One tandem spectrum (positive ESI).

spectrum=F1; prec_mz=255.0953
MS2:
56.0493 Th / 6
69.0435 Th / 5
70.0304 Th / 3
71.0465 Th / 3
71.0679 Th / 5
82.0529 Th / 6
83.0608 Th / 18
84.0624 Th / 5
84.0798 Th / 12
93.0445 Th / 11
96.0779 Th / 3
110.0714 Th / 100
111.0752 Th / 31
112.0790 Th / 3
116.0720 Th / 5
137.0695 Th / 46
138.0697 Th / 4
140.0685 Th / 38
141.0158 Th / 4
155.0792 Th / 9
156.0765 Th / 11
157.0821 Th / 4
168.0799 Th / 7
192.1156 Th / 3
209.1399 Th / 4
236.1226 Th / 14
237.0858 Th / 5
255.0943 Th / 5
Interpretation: The ion is C9H16N2NaO5+. This ion alone may not settle the call. Observed at 76 s.

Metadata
Source: Pseudomonas aeruginosa
Acquired on: timsTOF Pro
Sample: strain: isolate ESP027; medium: LB medium; method: reversed-phase C18 LC-MS, ESI positive, timsTOF Pro; time: grown to OD600 about 2; material: bacterial cell pellet; extract: methanol
Study: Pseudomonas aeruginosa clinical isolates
Tags: Pseudomonas aeruginosa
Accession: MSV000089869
